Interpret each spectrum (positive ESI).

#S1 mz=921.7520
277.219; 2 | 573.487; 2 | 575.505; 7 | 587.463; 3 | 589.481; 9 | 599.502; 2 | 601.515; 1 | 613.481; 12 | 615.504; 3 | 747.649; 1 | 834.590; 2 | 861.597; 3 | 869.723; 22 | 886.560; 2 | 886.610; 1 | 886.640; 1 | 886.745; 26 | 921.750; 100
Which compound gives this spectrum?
Tentative composition C57H102NaO7+. Retention 9.3 min.

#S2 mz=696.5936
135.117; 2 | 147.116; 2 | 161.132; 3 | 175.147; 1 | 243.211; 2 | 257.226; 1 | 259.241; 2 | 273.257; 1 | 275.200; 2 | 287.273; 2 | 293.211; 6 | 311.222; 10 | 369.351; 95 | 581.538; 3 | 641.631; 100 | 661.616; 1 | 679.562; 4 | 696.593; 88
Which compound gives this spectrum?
C45H78NO4+; most likely C45H74O4 as [M+NH4]+. No structure assigned. Retention 9.3 min.

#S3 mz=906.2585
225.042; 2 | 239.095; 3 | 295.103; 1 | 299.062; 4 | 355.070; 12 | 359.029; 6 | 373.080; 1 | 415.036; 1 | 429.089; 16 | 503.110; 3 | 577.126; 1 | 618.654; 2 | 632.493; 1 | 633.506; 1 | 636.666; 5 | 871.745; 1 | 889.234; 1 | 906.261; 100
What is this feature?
Likely siloxane background ion. Estimated probability 0.95. Retention 9.4 min.

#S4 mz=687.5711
135.116; 2 | 147.116; 3 | 149.132; 1 | 161.132; 4 | 175.148; 2 | 215.178; 2 | 233.227; 2 | 243.211; 3 | 257.226; 2 | 259.242; 2 | 283.206; 1 | 287.274; 2 | 301.216; 4 | 319.227; 27 C20H31O3+ | 369.352; 100 C27H45+ | 663.458; 2 | 680.622; 41 | 687.569; 43 C47H75O3+ (precursor)
What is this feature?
Tentative composition C47H75O3+. Another ion of the same compound would help confirm this. Estimated probability 0.65. Retention 9.4 min.

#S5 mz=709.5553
243.208; 1 | 319.226; 2 | 341.208; 13 C20H30NaO3+ | 369.352; 17 | 370.351; 1 | 680.620; 1 | 687.565; 10 | 709.554; 100 C47H74NaO3+ (precursor)
What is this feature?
Tentatively the lipid CE 20:5;O (C47H74O3, [M+Na]+). Another ion of the same compound would help confirm this. Estimated probability 0.70. Retention 9.4 min.

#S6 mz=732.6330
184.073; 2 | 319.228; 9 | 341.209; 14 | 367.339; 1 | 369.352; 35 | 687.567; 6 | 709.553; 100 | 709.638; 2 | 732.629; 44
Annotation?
Tentative composition C49H82NO3+. A better scan would help confirm this. Some main peaks are unassigned, so the spectrum may be mixed. Retention 9.4 min.

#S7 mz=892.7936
263.235; 2 | 313.274; 3 | 575.503; 96 C37H67O4+ | 577.519; 56 C37H69O4+ | 593.511; 4 | 599.596; 1 | 601.518; 76 | 603.532; 31 C39H71O4+ | 605.552; 2 | 619.528; 4 C39H71O5+ | 709.553; 2 | 732.625; 3 | 745.623; 100 | 839.746; 5 C55H99O5+ (loss of 2 H2O + NH3) | 845.675; 3 | 857.759; 73 C55H101O6+ (loss of H2O + NH3) | 875.767; 23 C55H103O7+ (loss of NH3) | 892.794; 89 C55H106NO7+ (precursor)
Annotation?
The ion is C55H106NO7+. Estimated probability 0.99. Retention 9.4 min.

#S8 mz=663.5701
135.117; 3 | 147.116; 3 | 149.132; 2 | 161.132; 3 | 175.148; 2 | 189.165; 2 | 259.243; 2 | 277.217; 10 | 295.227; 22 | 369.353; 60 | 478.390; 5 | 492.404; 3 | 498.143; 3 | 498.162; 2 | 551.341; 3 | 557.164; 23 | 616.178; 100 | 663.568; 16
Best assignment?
C45H75O3+; most likely C45H74O3 as [M+H]+. No structure assigned. Some main peaks are unassigned, so the spectrum may be mixed. Retention 9.5 min.

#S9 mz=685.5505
179.143; 4 C12H19O+ | 277.217; 7 C18H29O2+ | 287.275; 3 C21H35+ | 295.227; 10 | 317.207; 15 C18H30NaO3+ | 369.353; 44 C27H45+ | 370.364; 3 | 492.414; 3 | 495.271; 4 | 498.145; 2 | 557.169; 12 | 607.386; 3 | 616.175; 45 | 663.459; 7 | 663.573; 11 | 676.238; 4 | 683.339; 3 | 685.552; 100 C45H74NaO3+ (precursor)
Identity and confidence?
The ion is C45H74NaO3+. Another ion of the same compound would help confirm this. Estimated probability 0.95. Retention 9.5 min.

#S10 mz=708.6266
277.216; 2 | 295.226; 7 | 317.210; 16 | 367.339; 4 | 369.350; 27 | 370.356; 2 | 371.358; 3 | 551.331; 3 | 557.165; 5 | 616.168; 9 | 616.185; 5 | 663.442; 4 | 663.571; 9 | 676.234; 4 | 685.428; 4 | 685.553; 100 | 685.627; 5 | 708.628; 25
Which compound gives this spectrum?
C47H82NO3+; most likely C47H78O3 as [M+NH4]+. No structure assigned. Some main peaks are unassigned, so the spectrum may be mixed. Retention 9.5 min.

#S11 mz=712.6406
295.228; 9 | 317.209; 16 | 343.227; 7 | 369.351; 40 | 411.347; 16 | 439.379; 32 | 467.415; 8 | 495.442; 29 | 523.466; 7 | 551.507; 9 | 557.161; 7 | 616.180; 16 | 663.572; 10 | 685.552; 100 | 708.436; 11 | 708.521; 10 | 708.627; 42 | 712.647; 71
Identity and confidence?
The ion is C43H86NO6+. A better scan would help confirm this. Retention 9.5 min.

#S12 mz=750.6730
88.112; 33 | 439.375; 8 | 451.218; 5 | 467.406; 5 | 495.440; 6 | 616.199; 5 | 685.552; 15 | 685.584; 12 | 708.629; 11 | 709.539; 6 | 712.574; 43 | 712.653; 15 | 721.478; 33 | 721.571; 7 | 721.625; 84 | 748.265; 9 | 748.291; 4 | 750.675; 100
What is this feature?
Neutral losses: C3H6 to 708.629. Fragments with one fitting formula: 88.112 C5H14N+. Retention 9.6 min.

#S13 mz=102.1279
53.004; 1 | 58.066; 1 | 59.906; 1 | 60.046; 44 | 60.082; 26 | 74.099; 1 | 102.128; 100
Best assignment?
Tentative composition C6H16N+. Retention 9.6 min.

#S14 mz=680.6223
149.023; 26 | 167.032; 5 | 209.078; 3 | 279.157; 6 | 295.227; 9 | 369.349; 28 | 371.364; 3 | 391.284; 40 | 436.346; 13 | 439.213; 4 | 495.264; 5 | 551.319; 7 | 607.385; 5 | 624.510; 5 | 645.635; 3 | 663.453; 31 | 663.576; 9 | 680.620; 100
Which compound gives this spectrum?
Tentative composition C42H82NO5+. A better scan would help confirm this. Retention 9.6 min.

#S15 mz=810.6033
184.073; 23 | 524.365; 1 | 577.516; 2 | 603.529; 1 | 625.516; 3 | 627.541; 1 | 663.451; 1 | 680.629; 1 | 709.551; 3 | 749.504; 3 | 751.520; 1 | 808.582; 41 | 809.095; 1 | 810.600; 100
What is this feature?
The ion is C46H85NO8P+. Retention 9.6 min.

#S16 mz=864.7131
543.439; 9 C35H59O4+ | 549.484; 5 C35H65O4+ | 565.481; 7 C35H65O5+ | 567.437; 3 C37H59O4+ | 573.489; 5 C37H65O4+ | 577.518; 8 C37H69O4+ | 591.498; 17 C37H67O5+ | 597.486; 7 C39H65O4+ | 599.503; 8 C39H67O4+ | 806.565; 3 | 808.582; 3 | 810.595; 17 | 817.609; 10 | 817.700; 2 | 847.678; 6 C55H91O6+ (loss of NH3) | 847.737; 4 | 853.693; 5 | 864.706; 100 C55H94NO6+ (precursor)
Annotation?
Tentative composition C55H94NO6+. Retention 9.6 min.

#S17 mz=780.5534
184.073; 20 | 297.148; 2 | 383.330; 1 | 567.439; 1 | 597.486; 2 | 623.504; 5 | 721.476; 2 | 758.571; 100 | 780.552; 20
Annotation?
Tentative composition C42H80NNaO8P+. A better scan would help confirm this. Some main peaks are unassigned, so the spectrum may be mixed. Retention 9.6 min.

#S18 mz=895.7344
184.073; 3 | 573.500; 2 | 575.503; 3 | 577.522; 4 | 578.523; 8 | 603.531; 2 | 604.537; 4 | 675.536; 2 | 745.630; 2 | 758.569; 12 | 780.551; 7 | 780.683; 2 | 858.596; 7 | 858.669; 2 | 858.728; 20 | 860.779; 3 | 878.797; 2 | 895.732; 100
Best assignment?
The ion is C55H100NaO7+. Another ion of the same compound would help confirm this. Retention 9.6 min.

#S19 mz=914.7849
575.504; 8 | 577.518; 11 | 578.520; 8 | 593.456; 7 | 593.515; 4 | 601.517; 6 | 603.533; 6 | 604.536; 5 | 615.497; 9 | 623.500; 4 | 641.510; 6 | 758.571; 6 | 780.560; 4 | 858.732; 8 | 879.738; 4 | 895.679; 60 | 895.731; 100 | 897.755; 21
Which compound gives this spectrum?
The ion is C57H104NO7+. Some main peaks are unassigned, so the spectrum may be mixed. Retention 9.6 min.

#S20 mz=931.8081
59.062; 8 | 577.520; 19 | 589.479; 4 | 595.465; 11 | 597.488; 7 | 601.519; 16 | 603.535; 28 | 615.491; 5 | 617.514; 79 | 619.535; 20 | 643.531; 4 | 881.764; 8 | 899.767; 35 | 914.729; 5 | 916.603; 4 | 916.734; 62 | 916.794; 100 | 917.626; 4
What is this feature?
Tentative composition C57H107N2O7+. Another ion of the same compound would help confirm this. Retention 9.6 min.

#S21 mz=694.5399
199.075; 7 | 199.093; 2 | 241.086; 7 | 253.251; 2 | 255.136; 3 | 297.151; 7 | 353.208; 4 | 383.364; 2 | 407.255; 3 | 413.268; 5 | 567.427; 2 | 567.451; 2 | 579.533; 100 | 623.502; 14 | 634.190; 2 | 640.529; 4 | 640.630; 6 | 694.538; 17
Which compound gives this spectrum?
Tentative composition C37H77NO8P+. Retention 9.7 min.

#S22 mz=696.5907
241.087; 6 C15H13O3+ | 297.147; 12 C19H21O3+ | 353.209; 5 C23H29O3+ | 407.254; 5 | 413.259; 3 | 511.376; 3 | 567.444; 11 C37H59O4+ | 579.533; 100 C37H71O4+ | 581.539; 10 | 623.499; 23 C41H67O4+ (loss of C4H11N) | 640.516; 4 | 677.514; 3 | 679.558; 3 | 679.580; 3 | 694.529; 7 | 694.550; 5 | 694.645; 3 | 696.589; 11 C45H78NO4+ (precursor)
What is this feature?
Tentative composition C45H78NO4+. A better scan would help confirm this. Estimated probability 0.76. Retention 9.7 min.

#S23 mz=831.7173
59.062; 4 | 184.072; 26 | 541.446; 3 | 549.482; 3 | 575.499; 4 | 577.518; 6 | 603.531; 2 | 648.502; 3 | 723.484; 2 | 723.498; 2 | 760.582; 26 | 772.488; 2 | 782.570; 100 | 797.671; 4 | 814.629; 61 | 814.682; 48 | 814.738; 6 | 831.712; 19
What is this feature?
Tentative composition C51H95N2O6+. Another ion of the same compound would help confirm this. Some main peaks are unassigned, so the spectrum may be mixed. Retention 9.7 min.

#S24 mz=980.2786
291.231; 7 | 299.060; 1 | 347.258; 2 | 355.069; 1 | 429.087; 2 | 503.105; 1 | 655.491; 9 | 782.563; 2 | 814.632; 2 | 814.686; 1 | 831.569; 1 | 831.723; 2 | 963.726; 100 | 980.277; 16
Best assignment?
Likely siloxane background ion. A better scan would help confirm this. Estimated probability 0.93. Retention 9.7 min.

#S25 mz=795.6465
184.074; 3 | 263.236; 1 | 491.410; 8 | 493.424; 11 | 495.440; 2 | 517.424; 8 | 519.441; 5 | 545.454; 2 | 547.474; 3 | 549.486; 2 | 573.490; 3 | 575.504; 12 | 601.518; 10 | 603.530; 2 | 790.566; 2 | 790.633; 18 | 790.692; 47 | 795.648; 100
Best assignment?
Tentative composition C49H88NaO6+. Retention 9.7 min.

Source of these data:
Organism: Mus musculus
Preparation in this study: Plasma from 10-month-old offspring analysed by untargeted QTOF LC-MS; pooled plasma, experiment pool and lipid standard runs included.
Time: 10 months
Material: plasma
Treatment: maternal control diet, no BPA
Project: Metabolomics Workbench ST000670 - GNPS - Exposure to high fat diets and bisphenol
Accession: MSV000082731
